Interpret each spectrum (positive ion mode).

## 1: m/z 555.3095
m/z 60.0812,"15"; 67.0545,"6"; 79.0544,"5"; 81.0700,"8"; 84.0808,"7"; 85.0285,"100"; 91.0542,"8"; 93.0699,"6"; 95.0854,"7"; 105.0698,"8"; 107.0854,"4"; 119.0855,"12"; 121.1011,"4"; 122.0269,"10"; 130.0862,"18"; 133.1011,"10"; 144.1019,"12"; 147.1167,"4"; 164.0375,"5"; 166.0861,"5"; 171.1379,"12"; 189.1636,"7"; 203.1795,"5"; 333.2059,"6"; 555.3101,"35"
Low-mass fragments fit 144.1019 C7H14NO2+, 133.1011 C10H13+, 130.0862 C6H12NO2+, 119.0855 C9H11+, 105.0698 C8H9+, 95.0854 C7H11+, 93.0699 C7H9+, 91.0542 C7H7+, 85.0285 C4H5O2+, 84.0808 C5H10N+, 81.0700 C6H9+, 79.0544 C6H7+, 67.0545 C5H7+, 60.0812 C3H10N+. Commonly read as 85.0285 (the acylcarnitine marker), though other structures fit. Tentative formulas, best first: C28H47N2O7S+ (score 0.47, explains 100%). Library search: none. It comes off at 318 s.

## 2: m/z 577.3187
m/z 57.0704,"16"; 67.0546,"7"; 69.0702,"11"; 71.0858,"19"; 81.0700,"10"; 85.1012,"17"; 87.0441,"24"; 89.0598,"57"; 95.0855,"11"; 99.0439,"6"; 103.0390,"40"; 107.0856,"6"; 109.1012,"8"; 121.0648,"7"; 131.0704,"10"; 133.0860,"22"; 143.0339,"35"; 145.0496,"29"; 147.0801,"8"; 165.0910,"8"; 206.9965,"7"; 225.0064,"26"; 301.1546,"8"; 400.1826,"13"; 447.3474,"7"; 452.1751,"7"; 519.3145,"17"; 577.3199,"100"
Ion formula probably C26H50NaO12+. This scan alone may not settle the call. Confidence 0.69. It comes off at 318 s.
Structure candidates for C26H50O12 [M+Na]+, most likely first: CCCCCCCC(=O)OCCOCCOCCOCCOCCOCCOCCOCCOCC(=O)O: 0.21; CCCCC(CC)C(=O)OCCOCCOCCOCCOCCOCCOCCOCCOCC(=O)O: 0.12; none of these: 0.67
Fragment ions: m/z 57.0704 C4H9+; m/z 67.0546 C5H7+; m/z 69.0702 C5H9+; m/z 71.0858 C5H11+; m/z 81.0700 C6H9+; m/z 85.1012 C6H13+; m/z 87.0441 C4H7O2+; m/z 89.0598 C4H9O2+; m/z 95.0855 C7H11+; m/z 99.0439 C5H7O2+; m/z 103.0390 C4H7O3+; m/z 107.0856 C8H11+; m/z 109.1012 C8H13+; m/z 121.0648 C8H9O+; m/z 131.0704 C6H11O3+; m/z 133.0860 C6H13O3+; m/z 143.0339 C6H7O4+; m/z 145.0496 C6H9O4+; m/z 147.0801 C10H11O+; m/z 165.0910 C10H13O2+; m/z 577.3199 C26H50NaO12+ (precursor)

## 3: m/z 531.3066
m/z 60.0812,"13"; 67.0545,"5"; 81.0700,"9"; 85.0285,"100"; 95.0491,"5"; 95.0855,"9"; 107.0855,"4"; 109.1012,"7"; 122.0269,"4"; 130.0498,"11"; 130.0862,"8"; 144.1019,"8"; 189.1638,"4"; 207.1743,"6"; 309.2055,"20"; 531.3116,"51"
Tentative formulas, best first: C29H43N2O7+ (score 0.56, explains 96%). Under C29H43N2O7+: fragment formulas: 309.2055 C18H29O4+, 207.1743 C14H23O+, 189.1638 C14H21+, 144.1019 C7H14NO2+, 130.0862 C6H12NO2+, 130.0498 C5H8NO3+, 109.1012 C8H13+, 107.0855 C8H11+, 95.0855 C7H11+, 95.0491 C6H7O+, 85.0285 C4H5O2+, 81.0700 C6H9+, 67.0545 C5H7+, 60.0812 C3H10N+. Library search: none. It comes off at 319 s.

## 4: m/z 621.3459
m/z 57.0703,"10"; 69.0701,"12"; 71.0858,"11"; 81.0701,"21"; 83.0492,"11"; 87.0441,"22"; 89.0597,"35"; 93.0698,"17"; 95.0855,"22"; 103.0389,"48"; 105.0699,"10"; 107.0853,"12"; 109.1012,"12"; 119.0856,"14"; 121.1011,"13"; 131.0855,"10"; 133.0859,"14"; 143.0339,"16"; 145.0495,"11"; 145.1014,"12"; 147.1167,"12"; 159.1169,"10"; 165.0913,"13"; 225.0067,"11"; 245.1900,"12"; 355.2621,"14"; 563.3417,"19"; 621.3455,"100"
Tentatively CCCCCCCC(=O)OCCOCCOCCOCCOCCOCCOCCOCCOCCOCC(=O)O (C28H54O13, [M+Na]+). Class: Carboxylic acids and derivatives. This ion alone may not settle the call. Confidence 0.64. It comes off at 319 s.
Fragment ions: m/z 57.0703 C4H9+; m/z 69.0701 C5H9+; m/z 71.0858 C5H11+; m/z 81.0701 C6H9+; m/z 83.0492 C5H7O+; m/z 87.0441 C4H7O2+; m/z 89.0597 C4H9O2+; m/z 93.0698 C7H9+; m/z 95.0855 C7H11+; m/z 103.0389 C4H7O3+; m/z 105.0699 C8H9+; m/z 107.0853 C8H11+; m/z 109.1012 C8H13+; m/z 119.0856 C9H11+; m/z 131.0855 C10H11+; m/z 133.0859 C6H13O3+; m/z 143.0339 C6H7O4+; m/z 145.0495 C6H9O4+; m/z 145.1014 C11H13+; m/z 147.1167 C11H15+; m/z 159.1169 C12H15+; m/z 165.0913 C10H13O2+; m/z 245.1900 C17H25O+; m/z 621.3455 C28H54NaO13+ (precursor)

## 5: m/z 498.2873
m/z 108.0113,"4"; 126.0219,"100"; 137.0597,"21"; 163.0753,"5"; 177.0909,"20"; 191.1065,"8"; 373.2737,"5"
Likely formula C26H43NO6S ([M+H]+, ion C26H44NO6S+). Confidence 0.82. It comes off at 319 s.
Structure candidates for C26H43NO6S [M+H]+, most likely first: Cc1cc(O)cc2c1OC(C)(CCCC(C)CCCC(C)CCC(=O)NCCS(=O)(=O)O)CC2 (in silico): 0.13; none of these: 0.87
Fragment ions: m/z 108.0113 C2H6NO2S+; m/z 126.0219 C2H8NO3S+; m/z 137.0597 C8H9O2+; m/z 163.0753 C10H11O2+; m/z 177.0909 C11H13O2+; m/z 191.1065 C12H15O2+; m/z 373.2737 C24H37O3+

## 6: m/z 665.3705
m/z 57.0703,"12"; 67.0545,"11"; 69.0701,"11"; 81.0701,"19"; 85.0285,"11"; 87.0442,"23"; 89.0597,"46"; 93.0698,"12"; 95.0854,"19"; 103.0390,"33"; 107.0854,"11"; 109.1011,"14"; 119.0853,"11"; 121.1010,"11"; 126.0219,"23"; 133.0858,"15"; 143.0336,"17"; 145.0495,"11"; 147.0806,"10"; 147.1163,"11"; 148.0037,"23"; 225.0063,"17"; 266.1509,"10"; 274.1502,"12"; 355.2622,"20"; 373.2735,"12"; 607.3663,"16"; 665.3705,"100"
Low-mass fragments fit 147.1163 C11H15+, 119.0853 C9H11+, 109.1011 C8H13+, 107.0854 C8H11+, 103.0390 C4H7O3+, 95.0854 C7H11+, 93.0698 C7H9+, 89.0597 C4H9O2+, 87.0442 C4H7O2+, 85.0285 C4H5O2+, 81.0701 C6H9+, 69.0701 C5H9+, 67.0545 C5H7+, 57.0703 C4H9+. Commonly read as 89.0597 (polyethylene glycol unit), though other structures fit. No formula scored well. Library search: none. It comes off at 320 s.

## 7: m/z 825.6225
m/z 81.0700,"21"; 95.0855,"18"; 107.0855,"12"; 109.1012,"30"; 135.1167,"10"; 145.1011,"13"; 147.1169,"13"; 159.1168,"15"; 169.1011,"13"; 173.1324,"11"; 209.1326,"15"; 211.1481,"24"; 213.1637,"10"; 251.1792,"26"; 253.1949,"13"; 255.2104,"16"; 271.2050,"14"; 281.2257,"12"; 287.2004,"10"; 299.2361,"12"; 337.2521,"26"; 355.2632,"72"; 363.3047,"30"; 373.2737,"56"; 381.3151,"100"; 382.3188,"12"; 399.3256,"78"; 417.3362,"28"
Low-mass fragments fit 173.1324 C13H17+, 169.1011 C13H13+, 159.1168 C12H15+, 147.1169 C11H15+, 145.1011 C11H13+, 135.1167 C10H15+, 109.1012 C8H13+, 107.0855 C8H11+, 95.0855 C7H11+, 81.0700 C6H9+. No formula scored well. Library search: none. It comes off at 320 s.

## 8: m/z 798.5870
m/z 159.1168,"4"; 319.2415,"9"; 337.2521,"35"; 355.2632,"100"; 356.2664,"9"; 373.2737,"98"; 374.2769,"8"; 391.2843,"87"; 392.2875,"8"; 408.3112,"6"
Ion formula probably C48H80NO8+. This ion alone may not settle the call. Confidence 0.81. It comes off at 321 s.
Fragment ions: m/z 159.1168 C12H15+; m/z 319.2415 C24H31+; m/z 337.2521 C24H33O+; m/z 355.2632 C24H35O2+; m/z 373.2737 C24H37O3+; m/z 391.2843 C24H39O4+; m/z 408.3112 C24H42NO4+

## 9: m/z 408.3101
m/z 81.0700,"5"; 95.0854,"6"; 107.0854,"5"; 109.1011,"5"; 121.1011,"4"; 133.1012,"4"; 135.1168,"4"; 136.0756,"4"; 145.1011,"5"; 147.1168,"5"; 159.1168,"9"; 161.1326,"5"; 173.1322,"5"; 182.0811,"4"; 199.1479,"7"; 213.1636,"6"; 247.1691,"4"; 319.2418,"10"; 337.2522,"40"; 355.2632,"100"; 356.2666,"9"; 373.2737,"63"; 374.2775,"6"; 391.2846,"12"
[M+NH4]+ of C24H38O4; a weak lead is 7alpha-hydroxy-3-oxo-5beta-cholan-24-oate, CC(CCC(=O)O)C1CCC2C3C(O)CC4CC(=O)CCC4(C)C3CCC12C or something close to it. Confidence 0.67. It comes off at 321 s.
Structure candidates for C24H38O4 [M+NH4]+, most likely first: Apocholic acid, CC(CCC(=O)O)C1CCC2=C3CCC4CC(O)CCC4(C)C3CC(O)C21C: 0.30; 7alpha-hydroxy-3-oxo-5beta-cholan-24-oate, CC(CCC(=O)O)C1CCC2C3C(O)CC4CC(=O)CCC4(C)C3CCC12C: 0.12; none of these: 0.58
Fragment ions: m/z 81.0700 C6H9+; m/z 95.0854 C7H11+; m/z 107.0854 C8H11+; m/z 109.1011 C8H13+; m/z 133.1012 C10H13+; m/z 135.1168 C10H15+; m/z 145.1011 C11H13+; m/z 147.1168 C11H15+; m/z 159.1168 C12H15+; m/z 161.1326 C12H17+; m/z 173.1322 C13H17+; m/z 182.0811 C9H12NO3+; m/z 199.1479 C15H19+; m/z 213.1636 C16H21+; m/z 247.1691 C16H23O2+; m/z 319.2418 C24H31+; m/z 337.2522 C24H33O+; m/z 355.2632 C24H35O2+; m/z 373.2737 C24H37O3+; m/z 391.2846 C24H39O4+

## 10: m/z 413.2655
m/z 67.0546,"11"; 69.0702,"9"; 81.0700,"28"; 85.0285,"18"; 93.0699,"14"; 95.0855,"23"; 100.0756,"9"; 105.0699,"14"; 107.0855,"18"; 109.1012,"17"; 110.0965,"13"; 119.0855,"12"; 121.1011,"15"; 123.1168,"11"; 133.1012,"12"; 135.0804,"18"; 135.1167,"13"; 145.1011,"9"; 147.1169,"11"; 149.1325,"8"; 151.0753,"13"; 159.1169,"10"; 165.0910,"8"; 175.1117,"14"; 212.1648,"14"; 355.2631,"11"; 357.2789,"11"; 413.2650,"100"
Likely formula C24H38O4 ([M+Na]+, ion C24H38NaO4+). Confidence 0.79. It comes off at 321 s.
Structure candidates for C24H38O4 [M+Na]+, most likely first: 3a,7k-chenodeoxy-cholic-acid, CC(CCC(=O)O)C1CCC2C3C(=O)CC4CC(O)CCC4(C)C3CCC12C: 0.11; CC(CCC(=O)O)C1CCC2C3CC(=O)C4CC(O)CCC4(C)C3CCC12C: 0.11; 3alpha,12beta-Dihydroxy-5beta-chol-9(11)-en-24-oic Acid, CC(CCC(=O)O)C1CCC2C3CCC4CC(O)CCC4(C)C3=CC(O)C12C: 0.04; none of these: 0.74
Fragment ions: m/z 67.0546 C5H7+; m/z 69.0702 C5H9+; m/z 81.0700 C6H9+; m/z 85.0285 C4H5O2+; m/z 93.0699 C7H9+; m/z 95.0855 C7H11+; m/z 105.0699 C8H9+; m/z 107.0855 C8H11+; m/z 109.1012 C8H13+; m/z 119.0855 C9H11+; m/z 123.1168 C9H15+; m/z 133.1012 C10H13+; m/z 135.0804 C9H11O+; m/z 135.1167 C10H15+; m/z 145.1011 C11H13+; m/z 147.1169 C11H15+; m/z 149.1325 C11H17+; m/z 151.0753 C9H11O2+; m/z 159.1169 C12H15+; m/z 165.0910 C10H13O2+; m/z 175.1117 C12H15O+; m/z 355.2631 C24H35O2+; m/z 413.2650 C24H38NaO4+ (precursor)

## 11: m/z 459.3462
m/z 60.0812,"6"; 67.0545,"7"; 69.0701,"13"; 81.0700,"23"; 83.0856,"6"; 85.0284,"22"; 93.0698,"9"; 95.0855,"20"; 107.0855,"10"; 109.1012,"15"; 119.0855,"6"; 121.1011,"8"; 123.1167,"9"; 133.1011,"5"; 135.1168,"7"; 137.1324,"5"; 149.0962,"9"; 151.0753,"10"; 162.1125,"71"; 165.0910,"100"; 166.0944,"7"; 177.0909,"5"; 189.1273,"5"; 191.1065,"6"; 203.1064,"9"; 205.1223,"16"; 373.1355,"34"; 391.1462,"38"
Likely formula C29H46O4 ([M+H]+, ion C29H47O4+). Class: Prenol lipids. Confidence 0.76. It comes off at 322 s.
Fragment ions: m/z 67.0545 C5H7+; m/z 69.0701 C5H9+; m/z 81.0700 C6H9+; m/z 83.0856 C6H11+; m/z 85.0284 C4H5O2+; m/z 93.0698 C7H9+; m/z 95.0855 C7H11+; m/z 107.0855 C8H11+; m/z 109.1012 C8H13+; m/z 119.0855 C9H11+; m/z 123.1167 C9H15+; m/z 133.1011 C10H13+; m/z 135.1168 C10H15+; m/z 137.1324 C10H17+; m/z 149.0962 C10H13O+; m/z 151.0753 C9H11O2+; m/z 165.0910 C10H13O2+; m/z 177.0909 C11H13O2+; m/z 189.1273 C13H17O+; m/z 191.1065 C12H15O2+; m/z 203.1064 C13H15O2+; m/z 205.1223 C13H17O2+

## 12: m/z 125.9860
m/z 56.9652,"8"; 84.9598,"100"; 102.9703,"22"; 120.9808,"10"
Probably not a sample metabolite as such: calcium adduct ion, CaC3H4NO2+. Confidence 0.65. It comes off at 323 s.

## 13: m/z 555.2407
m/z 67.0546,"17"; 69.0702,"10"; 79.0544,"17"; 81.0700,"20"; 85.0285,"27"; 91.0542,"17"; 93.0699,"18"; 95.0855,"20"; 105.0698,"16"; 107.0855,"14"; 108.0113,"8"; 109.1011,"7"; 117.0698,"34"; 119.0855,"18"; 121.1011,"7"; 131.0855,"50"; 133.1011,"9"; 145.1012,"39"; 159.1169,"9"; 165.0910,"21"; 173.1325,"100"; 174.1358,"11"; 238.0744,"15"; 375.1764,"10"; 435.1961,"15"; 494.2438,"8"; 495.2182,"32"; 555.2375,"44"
Ion formula probably C22H44NaO12S+. This ion alone may not settle the call. Confidence 0.56. It comes off at 324 s.
Fragment ions: m/z 67.0546 C5H7+; m/z 69.0702 C5H9+; m/z 79.0544 C6H7+; m/z 81.0700 C6H9+; m/z 85.0285 C4H5O2+; m/z 91.0542 C7H7+; m/z 93.0699 C7H9+; m/z 95.0855 C7H11+; m/z 105.0698 C8H9+; m/z 107.0855 C8H11+; m/z 109.1011 C8H13+; m/z 117.0698 C9H9+; m/z 119.0855 C9H11+; m/z 131.0855 C10H11+; m/z 133.1011 C10H13+; m/z 145.1012 C11H13+; m/z 159.1169 C12H15+; m/z 165.0910 C10H13O2+; m/z 173.1325 C13H17+

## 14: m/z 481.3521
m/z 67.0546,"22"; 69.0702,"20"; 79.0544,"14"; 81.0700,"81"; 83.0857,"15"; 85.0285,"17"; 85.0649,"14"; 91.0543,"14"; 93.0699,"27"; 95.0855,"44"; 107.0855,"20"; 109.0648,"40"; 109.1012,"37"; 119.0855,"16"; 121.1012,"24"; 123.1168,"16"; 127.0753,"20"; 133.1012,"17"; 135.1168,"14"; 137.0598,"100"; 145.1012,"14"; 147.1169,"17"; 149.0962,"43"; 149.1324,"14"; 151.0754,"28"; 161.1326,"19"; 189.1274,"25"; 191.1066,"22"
Ion formula probably C28H49O6+. This ion alone may not settle the call. Confidence 0.63. It comes off at 325 s.
Fragment ions: m/z 67.0546 C5H7+; m/z 69.0702 C5H9+; m/z 79.0544 C6H7+; m/z 81.0700 C6H9+; m/z 83.0857 C6H11+; m/z 85.0285 C4H5O2+; m/z 85.0649 C5H9O+; m/z 91.0543 C7H7+; m/z 93.0699 C7H9+; m/z 95.0855 C7H11+; m/z 107.0855 C8H11+; m/z 109.0648 C7H9O+; m/z 109.1012 C8H13+; m/z 119.0855 C9H11+; m/z 123.1168 C9H15+; m/z 127.0753 C7H11O2+; m/z 133.1012 C10H13+; m/z 135.1168 C10H15+; m/z 137.0598 C8H9O2+; m/z 145.1012 C11H13+; m/z 147.1169 C11H15+; m/z 149.0962 C10H13O+; m/z 149.1324 C11H17+; m/z 151.0754 C9H11O2+; m/z 161.1326 C12H17+; m/z 189.1274 C13H17O+; m/z 191.1066 C12H15O2+

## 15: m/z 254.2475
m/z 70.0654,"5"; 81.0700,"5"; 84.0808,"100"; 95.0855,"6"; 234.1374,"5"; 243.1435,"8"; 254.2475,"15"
Likely formula C16H31NO ([M+H]+, ion C16H32NO+). Confidence 0.84. It comes off at 326 s.
Fragment ions: m/z 70.0654 C4H8N+; m/z 81.0700 C6H9+; m/z 84.0808 C5H10N+; m/z 95.0855 C7H11+; m/z 254.2475 C16H32NO+ (precursor)

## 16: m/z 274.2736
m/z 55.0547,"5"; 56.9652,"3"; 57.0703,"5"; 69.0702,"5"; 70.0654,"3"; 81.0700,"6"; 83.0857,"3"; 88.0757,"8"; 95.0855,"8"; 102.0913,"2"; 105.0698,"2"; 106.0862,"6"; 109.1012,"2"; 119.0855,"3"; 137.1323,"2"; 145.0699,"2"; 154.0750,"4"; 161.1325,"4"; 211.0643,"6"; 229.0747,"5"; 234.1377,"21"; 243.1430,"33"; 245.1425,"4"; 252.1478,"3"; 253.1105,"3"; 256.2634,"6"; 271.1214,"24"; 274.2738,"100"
Ion formula C16H36NO2+; adduct and structure open. It comes off at 327 s.

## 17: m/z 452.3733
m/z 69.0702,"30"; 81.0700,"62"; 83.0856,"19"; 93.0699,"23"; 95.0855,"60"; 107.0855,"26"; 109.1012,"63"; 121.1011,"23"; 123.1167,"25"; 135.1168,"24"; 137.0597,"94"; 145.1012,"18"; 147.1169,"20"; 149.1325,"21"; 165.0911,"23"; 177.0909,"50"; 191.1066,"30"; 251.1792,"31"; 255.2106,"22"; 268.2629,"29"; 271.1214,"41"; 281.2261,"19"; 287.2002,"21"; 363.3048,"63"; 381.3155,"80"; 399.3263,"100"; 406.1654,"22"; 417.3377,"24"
Ion formula probably C27H50NO4+. This scan alone may not settle the call. Confidence 0.90. It comes off at 328 s.
Fragment ions: m/z 69.0702 C5H9+; m/z 81.0700 C6H9+; m/z 83.0856 C6H11+; m/z 93.0699 C7H9+; m/z 95.0855 C7H11+; m/z 107.0855 C8H11+; m/z 109.1012 C8H13+; m/z 123.1167 C9H15+; m/z 135.1168 C10H15+; m/z 137.0597 C8H9O2+; m/z 145.1012 C11H13+; m/z 147.1169 C11H15+; m/z 149.1325 C11H17+; m/z 165.0911 C10H13O2+; m/z 177.0909 C11H13O2+; m/z 191.1066 C12H15O2+; m/z 268.2629 C17H34NO+; m/z 363.3048 C27H39+; m/z 381.3155 C27H41O+; m/z 399.3263 C27H43O2+; m/z 417.3377 C27H45O3+

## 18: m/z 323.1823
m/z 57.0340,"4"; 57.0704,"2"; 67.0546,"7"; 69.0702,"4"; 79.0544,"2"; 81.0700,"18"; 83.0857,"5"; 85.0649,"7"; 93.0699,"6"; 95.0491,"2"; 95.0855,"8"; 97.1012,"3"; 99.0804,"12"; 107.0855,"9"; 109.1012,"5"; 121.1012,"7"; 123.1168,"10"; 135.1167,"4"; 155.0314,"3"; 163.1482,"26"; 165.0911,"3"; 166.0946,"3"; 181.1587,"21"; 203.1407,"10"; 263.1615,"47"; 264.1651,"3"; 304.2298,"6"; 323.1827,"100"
Likely formula C16H28O5 ([M+Na]+, ion C16H28NaO5+). Confidence 0.77. It comes off at 328 s.
Fragment ions: m/z 57.0340 C3H5O+; m/z 57.0704 C4H9+; m/z 67.0546 C5H7+; m/z 69.0702 C5H9+; m/z 79.0544 C6H7+; m/z 81.0700 C6H9+; m/z 83.0857 C6H11+; m/z 85.0649 C5H9O+; m/z 93.0699 C7H9+; m/z 95.0491 C6H7O+; m/z 95.0855 C7H11+; m/z 97.1012 C7H13+; m/z 99.0804 C6H11O+; m/z 107.0855 C8H11+; m/z 109.1012 C8H13+; m/z 123.1168 C9H15+; m/z 135.1167 C10H15+; m/z 155.0314 C5H8NaO4+; m/z 163.1482 C12H19+; m/z 165.0911 C10H13O2+; m/z 181.1587 C12H21O+; m/z 203.1407 C12H20NaO+; m/z 263.1615 C14H24NaO3+; m/z 323.1827 C16H28NaO5+ (precursor)

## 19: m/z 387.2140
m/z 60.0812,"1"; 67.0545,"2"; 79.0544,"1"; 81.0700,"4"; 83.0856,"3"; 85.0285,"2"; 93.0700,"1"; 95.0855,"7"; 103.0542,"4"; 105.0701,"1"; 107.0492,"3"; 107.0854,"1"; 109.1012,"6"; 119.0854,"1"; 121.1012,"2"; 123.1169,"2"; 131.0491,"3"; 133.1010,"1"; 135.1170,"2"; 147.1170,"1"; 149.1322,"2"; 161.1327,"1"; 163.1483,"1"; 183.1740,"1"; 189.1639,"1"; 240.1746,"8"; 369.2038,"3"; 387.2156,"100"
Ion formula probably C21H32NaO5+. Confidence 0.53. It comes off at 328 s.
Fragment ions: m/z 67.0545 C5H7+; m/z 79.0544 C6H7+; m/z 81.0700 C6H9+; m/z 83.0856 C6H11+; m/z 85.0285 C4H5O2+; m/z 93.0700 C7H9+; m/z 95.0855 C7H11+; m/z 103.0542 C8H7+; m/z 105.0701 C8H9+; m/z 107.0492 C7H7O+; m/z 107.0854 C8H11+; m/z 109.1012 C8H13+; m/z 119.0854 C9H11+; m/z 123.1169 C9H15+; m/z 131.0491 C9H7O+; m/z 133.1010 C10H13+; m/z 135.1170 C10H15+; m/z 147.1170 C11H15+; m/z 149.1322 C11H17+; m/z 161.1327 C12H17+; m/z 163.1483 C12H19+; m/z 183.1740 C12H23O+; m/z 189.1639 C14H21+; m/z 369.2038 C21H30NaO4+; m/z 387.2156 C21H32NaO5+ (precursor)

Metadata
Species: Homo sapiens
Acquired on: Q Exactive
Study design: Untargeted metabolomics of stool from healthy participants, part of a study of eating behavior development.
Extract: ethanol-water (9:1)
Method: C18 RP-UHPLC, Q Exactive, positive mode
Material: stool
Clinical group: healthy
Study: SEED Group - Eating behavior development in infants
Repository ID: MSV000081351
